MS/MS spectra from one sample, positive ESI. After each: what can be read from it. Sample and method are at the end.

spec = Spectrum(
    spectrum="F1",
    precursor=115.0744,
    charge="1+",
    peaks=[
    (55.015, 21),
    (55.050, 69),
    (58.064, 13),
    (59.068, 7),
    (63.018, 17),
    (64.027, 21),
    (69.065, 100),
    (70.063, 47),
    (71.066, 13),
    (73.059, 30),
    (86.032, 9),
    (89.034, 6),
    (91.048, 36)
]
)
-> Best ion formula, uncertain: C6H11O2+. Some main peaks are unassigned, so the spectrum may be mixed. RT 1.9 min.

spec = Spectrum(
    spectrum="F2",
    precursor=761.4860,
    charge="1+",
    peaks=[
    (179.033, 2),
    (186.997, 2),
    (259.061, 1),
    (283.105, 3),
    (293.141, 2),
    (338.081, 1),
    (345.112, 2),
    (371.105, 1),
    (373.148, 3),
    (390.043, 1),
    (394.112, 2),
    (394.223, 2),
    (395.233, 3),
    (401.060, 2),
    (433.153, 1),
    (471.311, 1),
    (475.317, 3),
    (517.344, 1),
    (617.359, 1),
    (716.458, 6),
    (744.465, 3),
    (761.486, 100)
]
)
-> Precursor loses NH3 to 744.465. RT 1.8 min.

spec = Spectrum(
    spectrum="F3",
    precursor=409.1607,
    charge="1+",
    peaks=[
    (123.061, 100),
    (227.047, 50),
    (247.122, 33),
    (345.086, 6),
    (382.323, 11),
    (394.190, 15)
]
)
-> Best ion formula, uncertain: C22H26NaO6+. This scan alone may not settle the call. RT 2.0 min.

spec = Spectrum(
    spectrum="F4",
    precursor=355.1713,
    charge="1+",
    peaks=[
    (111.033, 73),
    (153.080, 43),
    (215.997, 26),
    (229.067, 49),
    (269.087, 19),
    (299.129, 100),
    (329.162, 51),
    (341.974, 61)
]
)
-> The ion is C16H28NaO7+. This scan alone may not settle the call. RT 1.9 min.

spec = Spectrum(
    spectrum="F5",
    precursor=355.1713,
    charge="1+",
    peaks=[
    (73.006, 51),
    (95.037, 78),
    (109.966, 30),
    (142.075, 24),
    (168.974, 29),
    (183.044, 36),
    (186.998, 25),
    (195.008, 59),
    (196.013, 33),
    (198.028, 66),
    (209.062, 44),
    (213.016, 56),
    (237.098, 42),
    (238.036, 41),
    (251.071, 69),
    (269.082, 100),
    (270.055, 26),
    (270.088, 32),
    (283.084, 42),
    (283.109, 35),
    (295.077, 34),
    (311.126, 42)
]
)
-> The ion is C16H28NaO7+. This scan alone may not settle the call. Some main peaks are unassigned, so the spectrum may be mixed. RT 1.9 min.

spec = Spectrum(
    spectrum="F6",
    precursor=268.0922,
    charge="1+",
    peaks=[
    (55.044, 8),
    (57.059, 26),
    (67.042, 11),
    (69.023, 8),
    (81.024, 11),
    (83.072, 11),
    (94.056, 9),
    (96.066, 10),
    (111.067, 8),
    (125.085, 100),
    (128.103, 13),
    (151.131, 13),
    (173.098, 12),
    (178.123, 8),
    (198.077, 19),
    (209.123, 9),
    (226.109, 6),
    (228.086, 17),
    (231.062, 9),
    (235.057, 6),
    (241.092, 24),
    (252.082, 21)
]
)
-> Best ion formula, uncertain: C14H15NNaO3+. This ion alone may not settle the call. RT 1.8 min.

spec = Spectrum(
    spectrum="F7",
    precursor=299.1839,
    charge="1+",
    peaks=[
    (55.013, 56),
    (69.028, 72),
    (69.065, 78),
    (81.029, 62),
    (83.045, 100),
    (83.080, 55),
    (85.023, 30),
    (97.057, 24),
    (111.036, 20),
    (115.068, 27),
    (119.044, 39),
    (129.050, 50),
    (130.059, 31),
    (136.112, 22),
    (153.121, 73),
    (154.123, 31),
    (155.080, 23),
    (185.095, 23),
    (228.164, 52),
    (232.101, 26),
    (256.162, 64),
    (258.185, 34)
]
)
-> The ion is C16H27O5+. This scan alone may not settle the call. Some main peaks are unassigned, so the spectrum may be mixed. RT 2.1 min.

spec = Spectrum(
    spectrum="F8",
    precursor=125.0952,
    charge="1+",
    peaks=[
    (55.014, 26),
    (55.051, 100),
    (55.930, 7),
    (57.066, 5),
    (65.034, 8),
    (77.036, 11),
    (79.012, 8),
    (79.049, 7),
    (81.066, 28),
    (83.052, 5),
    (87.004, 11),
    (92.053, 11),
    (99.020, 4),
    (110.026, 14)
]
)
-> Best ion formula, uncertain: C8H13O+. Some main peaks are unassigned, so the spectrum may be mixed. RT 1.9 min.

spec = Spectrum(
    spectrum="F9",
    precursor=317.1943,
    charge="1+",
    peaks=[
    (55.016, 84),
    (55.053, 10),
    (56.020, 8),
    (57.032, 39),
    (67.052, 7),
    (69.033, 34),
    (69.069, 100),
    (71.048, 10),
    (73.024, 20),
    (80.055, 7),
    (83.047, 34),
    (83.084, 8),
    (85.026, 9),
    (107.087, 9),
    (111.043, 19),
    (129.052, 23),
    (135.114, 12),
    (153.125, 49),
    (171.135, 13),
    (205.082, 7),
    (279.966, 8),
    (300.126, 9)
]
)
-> Best ion formula, uncertain: C16H29O6+. RT 2.0 min.
Peak formulas, by exact mass: 55.016 C3H3O+; 55.053 C4H7+; 57.032 C3H5O+; 69.033 C4H5O+; 69.069 C5H9+; 71.048 C4H7O+; 83.084 C6H11+; 107.087 C8H11+; 111.043 C6H7O2+

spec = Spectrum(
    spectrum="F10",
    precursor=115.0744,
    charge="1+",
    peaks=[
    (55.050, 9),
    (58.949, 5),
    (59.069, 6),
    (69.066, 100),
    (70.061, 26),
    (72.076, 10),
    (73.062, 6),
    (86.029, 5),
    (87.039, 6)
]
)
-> The ion is C6H11O2+. This scan alone may not settle the call. RT 1.9 min.

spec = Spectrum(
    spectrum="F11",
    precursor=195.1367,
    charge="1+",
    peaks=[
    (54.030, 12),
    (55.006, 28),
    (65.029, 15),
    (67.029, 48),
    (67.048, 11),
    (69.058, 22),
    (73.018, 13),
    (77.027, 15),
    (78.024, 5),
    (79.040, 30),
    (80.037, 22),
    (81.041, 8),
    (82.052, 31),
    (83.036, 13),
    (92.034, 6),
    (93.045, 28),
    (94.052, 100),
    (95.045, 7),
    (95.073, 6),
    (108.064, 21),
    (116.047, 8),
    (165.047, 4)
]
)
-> Unassigned. RT 1.8 min.

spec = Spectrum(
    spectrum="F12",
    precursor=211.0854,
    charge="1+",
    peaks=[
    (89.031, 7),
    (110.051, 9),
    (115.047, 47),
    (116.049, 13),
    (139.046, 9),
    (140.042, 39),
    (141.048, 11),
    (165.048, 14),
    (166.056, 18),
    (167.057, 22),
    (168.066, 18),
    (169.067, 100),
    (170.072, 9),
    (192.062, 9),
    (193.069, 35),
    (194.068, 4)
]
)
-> The ion is C13H11N2O+. This scan alone may not settle the call. Some main peaks are unassigned, so the spectrum may be mixed. RT 2.0 min.

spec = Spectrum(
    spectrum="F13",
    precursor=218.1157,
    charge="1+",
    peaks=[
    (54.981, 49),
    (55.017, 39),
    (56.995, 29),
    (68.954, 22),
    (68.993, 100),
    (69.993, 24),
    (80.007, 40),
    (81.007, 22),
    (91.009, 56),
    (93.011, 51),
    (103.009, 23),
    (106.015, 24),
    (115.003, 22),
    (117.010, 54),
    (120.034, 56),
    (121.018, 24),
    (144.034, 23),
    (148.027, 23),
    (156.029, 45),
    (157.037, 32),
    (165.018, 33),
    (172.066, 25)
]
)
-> Best ion formula, uncertain: C13H16NO2+. This scan alone may not settle the call. Some main peaks are unassigned, so the spectrum may be mixed. RT 1.9 min.

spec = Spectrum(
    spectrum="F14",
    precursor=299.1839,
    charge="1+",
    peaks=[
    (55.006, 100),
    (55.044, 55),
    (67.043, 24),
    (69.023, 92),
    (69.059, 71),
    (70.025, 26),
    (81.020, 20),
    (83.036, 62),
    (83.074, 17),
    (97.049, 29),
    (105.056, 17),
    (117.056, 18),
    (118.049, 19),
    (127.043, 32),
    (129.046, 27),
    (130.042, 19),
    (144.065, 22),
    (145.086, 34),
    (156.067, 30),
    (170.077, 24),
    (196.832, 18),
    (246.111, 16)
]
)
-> Best ion formula, uncertain: C16H27O5+. This scan alone may not settle the call. Some main peaks are unassigned, so the spectrum may be mixed. RT 1.9 min.

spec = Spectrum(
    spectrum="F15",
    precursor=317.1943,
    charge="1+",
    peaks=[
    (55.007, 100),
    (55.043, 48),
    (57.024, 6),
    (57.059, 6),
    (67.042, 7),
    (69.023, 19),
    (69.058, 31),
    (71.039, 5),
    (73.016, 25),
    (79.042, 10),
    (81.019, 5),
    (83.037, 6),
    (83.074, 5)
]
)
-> Best ion formula, uncertain: C16H29O6+. This scan alone may not settle the call. Some main peaks are unassigned, so the spectrum may be mixed. RT 2.0 min.

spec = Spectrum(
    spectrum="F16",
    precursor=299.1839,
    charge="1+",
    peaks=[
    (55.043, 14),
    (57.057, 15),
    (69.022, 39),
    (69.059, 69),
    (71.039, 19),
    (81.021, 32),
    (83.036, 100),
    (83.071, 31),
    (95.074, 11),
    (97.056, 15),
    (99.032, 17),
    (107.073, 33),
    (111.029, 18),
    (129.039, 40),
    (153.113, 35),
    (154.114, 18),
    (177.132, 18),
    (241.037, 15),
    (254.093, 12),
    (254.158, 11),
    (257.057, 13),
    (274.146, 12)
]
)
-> The ion is C16H27O5+. This scan alone may not settle the call. Some main peaks are unassigned, so the spectrum may be mixed. RT 1.9 min.

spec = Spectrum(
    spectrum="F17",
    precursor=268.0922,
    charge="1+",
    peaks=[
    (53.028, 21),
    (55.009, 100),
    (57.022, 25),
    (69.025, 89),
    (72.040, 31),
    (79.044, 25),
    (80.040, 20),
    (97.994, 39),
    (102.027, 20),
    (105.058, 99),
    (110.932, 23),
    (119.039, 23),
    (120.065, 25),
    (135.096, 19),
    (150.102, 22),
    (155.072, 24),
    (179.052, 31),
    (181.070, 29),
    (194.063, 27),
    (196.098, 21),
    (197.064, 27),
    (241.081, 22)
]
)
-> Best ion formula, uncertain: C14H15NNaO3+. This ion alone may not settle the call. Some main peaks are unassigned, so the spectrum may be mixed. RT 1.8 min.

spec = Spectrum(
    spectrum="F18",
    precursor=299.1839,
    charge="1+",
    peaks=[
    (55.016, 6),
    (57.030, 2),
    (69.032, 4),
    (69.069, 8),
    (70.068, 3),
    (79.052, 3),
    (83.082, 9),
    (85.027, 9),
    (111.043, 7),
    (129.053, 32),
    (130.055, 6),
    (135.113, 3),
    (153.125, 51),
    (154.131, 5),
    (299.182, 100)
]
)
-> The ion is C16H27O5+. This scan alone may not settle the call. RT 2.0 min.

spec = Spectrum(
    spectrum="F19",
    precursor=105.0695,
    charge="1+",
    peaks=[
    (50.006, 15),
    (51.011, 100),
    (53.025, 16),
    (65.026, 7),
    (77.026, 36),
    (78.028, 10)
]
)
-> Best ion formula, uncertain: C8H9+. Some main peaks are unassigned, so the spectrum may be mixed. RT 2.0 min.

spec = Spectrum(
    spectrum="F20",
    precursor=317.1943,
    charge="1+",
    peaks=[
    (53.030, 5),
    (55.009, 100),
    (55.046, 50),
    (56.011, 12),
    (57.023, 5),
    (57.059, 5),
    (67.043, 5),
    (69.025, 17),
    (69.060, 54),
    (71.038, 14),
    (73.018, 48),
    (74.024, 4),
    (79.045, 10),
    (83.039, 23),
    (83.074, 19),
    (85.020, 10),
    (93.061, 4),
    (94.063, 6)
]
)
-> Best ion formula, uncertain: C16H29O6+. This scan alone may not settle the call. Some main peaks are unassigned, so the spectrum may be mixed. RT 2.0 min.

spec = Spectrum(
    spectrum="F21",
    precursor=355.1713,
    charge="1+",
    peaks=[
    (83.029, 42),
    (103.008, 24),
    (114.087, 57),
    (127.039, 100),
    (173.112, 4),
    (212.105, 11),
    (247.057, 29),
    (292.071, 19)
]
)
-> The ion is C16H28NaO7+. This scan alone may not settle the call. Some main peaks are unassigned, so the spectrum may be mixed. RT 1.9 min.

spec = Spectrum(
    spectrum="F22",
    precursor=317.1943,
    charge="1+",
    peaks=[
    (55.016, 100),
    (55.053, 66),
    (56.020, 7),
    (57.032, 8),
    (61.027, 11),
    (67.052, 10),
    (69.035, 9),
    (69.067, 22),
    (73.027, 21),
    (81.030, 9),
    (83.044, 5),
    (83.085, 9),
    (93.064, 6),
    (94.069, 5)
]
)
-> Best ion formula, uncertain: C16H29O6+. RT 2.0 min.
Peak formulas, by exact mass: 55.016 C3H3O+; 55.053 C4H7+; 57.032 C3H5O+; 61.027 C2H5O2+; 67.052 C5H7+; 69.035 C4H5O+; 73.027 C3H5O2+; 83.085 C6H11+

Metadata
Sample origin: Antarctic bacteria
Acquired on: Agilent QTOF
This injection: treatment: untreated control; medium: M2
Study: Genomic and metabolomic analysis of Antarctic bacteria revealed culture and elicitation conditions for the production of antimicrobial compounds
